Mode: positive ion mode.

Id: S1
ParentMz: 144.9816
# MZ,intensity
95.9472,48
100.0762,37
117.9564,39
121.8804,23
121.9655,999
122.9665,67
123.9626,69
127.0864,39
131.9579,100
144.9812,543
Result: Likely inorganic or metal-containing ion. Estimated probability 0.80. tR 13.5 min.

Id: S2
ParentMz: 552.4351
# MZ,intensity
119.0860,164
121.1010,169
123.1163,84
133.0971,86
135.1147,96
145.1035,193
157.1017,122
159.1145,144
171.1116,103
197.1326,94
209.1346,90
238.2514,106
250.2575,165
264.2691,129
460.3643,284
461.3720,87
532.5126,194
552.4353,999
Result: Neutral losses: C3H9NO2 to 461.3720. Fragments with one fitting formula: 123.1163 C9H15+, 121.1010 C9H13+. tR 13.6 min.

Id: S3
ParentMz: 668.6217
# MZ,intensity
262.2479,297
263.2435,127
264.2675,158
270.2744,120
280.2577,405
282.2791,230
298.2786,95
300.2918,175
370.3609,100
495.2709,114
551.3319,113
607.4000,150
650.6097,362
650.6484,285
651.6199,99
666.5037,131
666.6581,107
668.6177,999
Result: Neutral losses: H2O to 650.6097. tR 13.6 min.

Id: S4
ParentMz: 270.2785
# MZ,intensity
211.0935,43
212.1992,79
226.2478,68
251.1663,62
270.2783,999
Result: The ion is C17H36NO+. tR 13.5 min.

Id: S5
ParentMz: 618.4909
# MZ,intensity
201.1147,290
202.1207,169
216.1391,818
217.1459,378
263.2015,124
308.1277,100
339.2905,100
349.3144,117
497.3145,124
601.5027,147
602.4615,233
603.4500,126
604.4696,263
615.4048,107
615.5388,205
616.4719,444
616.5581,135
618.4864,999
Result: Not annotated. tR 13.6 min.

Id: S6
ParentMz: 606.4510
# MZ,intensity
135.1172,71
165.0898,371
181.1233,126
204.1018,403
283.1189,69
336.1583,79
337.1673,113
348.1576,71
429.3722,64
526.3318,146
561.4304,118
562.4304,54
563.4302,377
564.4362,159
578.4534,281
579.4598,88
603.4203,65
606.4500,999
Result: Neutral losses: CO to 578.4534, CH3NO to 561.4304. Candidate ion formulas, none certain: C39H60NO4+, score 0.46. tR 13.6 min.

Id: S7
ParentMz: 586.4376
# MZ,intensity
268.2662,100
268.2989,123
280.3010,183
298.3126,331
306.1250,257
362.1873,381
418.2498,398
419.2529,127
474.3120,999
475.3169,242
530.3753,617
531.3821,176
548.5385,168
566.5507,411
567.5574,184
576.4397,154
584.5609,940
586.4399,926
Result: Neutral losses: C4H8 to 530.3753. tR 13.8 min.

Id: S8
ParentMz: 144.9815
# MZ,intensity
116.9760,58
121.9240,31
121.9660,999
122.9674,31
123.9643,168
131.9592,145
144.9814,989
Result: Likely inorganic or metal-containing ion. Estimated probability 0.80. tR 13.6 min.

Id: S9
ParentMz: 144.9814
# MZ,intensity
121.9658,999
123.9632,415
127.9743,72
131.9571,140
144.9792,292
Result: Likely inorganic or metal-containing ion. Estimated probability 0.80. tR 13.6 min.

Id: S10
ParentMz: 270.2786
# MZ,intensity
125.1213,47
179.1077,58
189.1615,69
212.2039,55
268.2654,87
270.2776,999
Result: Tentative composition C17H36NO+. tR 13.5 min.

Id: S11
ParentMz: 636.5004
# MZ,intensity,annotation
165.0891,77,
263.2373,81,
322.1433,153,C20H20NO3+
323.1417,93,
336.1589,224,C21H22NO3+
337.1585,85,
392.2224,107,
420.2519,109,
434.2684,145,
462.3025,118,
618.4871,999,C41H64NO3+
619.4939,348,C41H65NO3+•
620.4906,179,
633.4343,104,
633.5063,162,
634.4335,101,
634.5169,105,
636.4939,702,C41H66NO4+ (precursor)
Result: Tentative composition C41H66NO4+. A better scan would help confirm this. Estimated probability 0.79. tR 13.7 min.

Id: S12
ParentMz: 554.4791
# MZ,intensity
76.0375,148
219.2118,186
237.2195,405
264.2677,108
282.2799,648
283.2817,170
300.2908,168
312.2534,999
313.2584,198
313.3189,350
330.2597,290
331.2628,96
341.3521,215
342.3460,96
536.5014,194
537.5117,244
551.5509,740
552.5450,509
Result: Tentative composition C33H64NO5+. A better scan would help confirm this. tR 13.5 min.

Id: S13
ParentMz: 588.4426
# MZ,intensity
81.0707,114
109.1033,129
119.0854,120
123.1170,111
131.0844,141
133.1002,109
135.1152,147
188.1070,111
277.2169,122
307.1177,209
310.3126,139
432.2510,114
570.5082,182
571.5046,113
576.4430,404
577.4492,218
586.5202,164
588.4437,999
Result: Fragments with one fitting formula: 133.1002 C10H13+, 131.0844 C10H11+, 123.1170 C9H15+, 119.0854 C9H11+. tR 13.7 min.

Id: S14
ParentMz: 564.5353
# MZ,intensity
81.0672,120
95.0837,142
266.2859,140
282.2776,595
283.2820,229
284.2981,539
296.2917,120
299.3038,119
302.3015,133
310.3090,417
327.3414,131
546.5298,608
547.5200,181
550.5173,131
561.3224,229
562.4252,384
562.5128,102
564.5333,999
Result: C36H70NO3+; most likely C36H69NO3 as [M+H]+. No structure assigned. tR 13.7 min.

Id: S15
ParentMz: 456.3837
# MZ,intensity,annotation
173.1187,22,
174.0899,30,
188.1078,23,
190.1220,60,C12H16NO+
202.1226,65,C13H16NO+
218.1534,999,C14H20NO+
219.1566,111,
220.1563,29,
400.3261,28,
413.3792,182,
414.3817,69,
436.4227,23,
456.3846,235,C30H50NO2+ (precursor)
Result: Tentative composition C30H50NO2+. A better scan would help confirm this. Estimated probability 0.80. tR 13.7 min.

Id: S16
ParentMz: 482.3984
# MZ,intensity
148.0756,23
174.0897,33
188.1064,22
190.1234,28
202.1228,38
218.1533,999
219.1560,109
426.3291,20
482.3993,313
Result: Candidate ion formulas, none certain: C32H52NO2+, score 0.87. If right, neutral C32H51NO2, [M+H]+. tR 13.7 min.

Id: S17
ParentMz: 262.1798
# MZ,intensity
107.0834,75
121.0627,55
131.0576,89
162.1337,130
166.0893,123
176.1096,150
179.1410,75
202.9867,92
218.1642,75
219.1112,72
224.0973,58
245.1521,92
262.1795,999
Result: The ion is C16H24NO2+. A better scan would help confirm this. tR 13.7 min.

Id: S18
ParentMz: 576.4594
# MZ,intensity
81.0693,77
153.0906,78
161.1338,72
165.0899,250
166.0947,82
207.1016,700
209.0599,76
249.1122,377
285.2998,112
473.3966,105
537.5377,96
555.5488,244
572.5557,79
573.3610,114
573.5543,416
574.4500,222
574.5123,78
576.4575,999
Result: Tentative composition C33H63NNaO5+. This ion alone may not settle the call. tR 13.5 min.

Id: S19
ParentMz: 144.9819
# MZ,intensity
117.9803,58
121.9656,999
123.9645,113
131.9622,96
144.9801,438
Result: Likely inorganic or metal-containing ion. Estimated probability 0.80. tR 13.5 min.

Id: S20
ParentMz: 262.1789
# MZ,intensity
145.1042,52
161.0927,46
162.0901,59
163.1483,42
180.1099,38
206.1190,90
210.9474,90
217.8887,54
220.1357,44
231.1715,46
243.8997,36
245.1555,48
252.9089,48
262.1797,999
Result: The ion is C16H24NO2+. A better scan would help confirm this. tR 13.8 min.

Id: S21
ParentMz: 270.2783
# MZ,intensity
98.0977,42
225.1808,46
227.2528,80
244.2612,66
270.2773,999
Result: Tentative composition C17H36NO+. A better scan would help confirm this. tR 13.6 min.

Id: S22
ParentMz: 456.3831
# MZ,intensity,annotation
81.0690,26,
89.9420,29,
97.0648,54,C6H9O+
109.0650,96,C7H9O+
172.1177,29,
189.1205,35,
202.1256,57,
218.1545,545,
219.1577,59,
253.1892,35,
267.1610,26,
413.3775,999,C29H49O+
414.3812,238,
415.3848,34,
434.1431,29,
436.4236,46,
454.3354,26,
456.3882,86,
Result: Tentative composition C30H50NO2+. A better scan would help confirm this. Estimated probability 0.81. tR 13.7 min.

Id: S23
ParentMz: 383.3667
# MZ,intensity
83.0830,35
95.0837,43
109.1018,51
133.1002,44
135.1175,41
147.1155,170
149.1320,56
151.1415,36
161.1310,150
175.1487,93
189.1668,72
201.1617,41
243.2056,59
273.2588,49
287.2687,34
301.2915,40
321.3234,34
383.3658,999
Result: The ion is C28H47+. tR 13.6 min.

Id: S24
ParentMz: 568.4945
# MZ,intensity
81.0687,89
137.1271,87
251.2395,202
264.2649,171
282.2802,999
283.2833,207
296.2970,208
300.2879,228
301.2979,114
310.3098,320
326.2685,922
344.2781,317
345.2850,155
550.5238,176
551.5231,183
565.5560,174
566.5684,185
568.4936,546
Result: Tentative composition C34H66NO5+. A better scan would help confirm this. tR 13.8 min.

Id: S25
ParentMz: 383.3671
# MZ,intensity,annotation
81.0373,54,
93.0676,40,
105.0679,46,
121.1008,112,C9H13+
125.1312,44,C9H17+
133.1000,61,C10H13+
135.1160,334,C10H15+
137.1336,58,
147.1172,392,C11H15+
161.1380,80,
165.1673,42,
189.1653,91,
203.1776,57,
215.1757,58,
299.2749,67,
301.2962,49,
327.1769,42,
383.3643,999,C28H47+ (precursor)
Result: Tentative composition C28H47+. Estimated probability 0.83. tR 13.6 min.

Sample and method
Source: Mus musculus
Instrument: Bruker impact HD (Q-TOF)
Preparation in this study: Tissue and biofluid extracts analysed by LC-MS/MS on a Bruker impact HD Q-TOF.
Time: embryonic day 17.5
Dataset: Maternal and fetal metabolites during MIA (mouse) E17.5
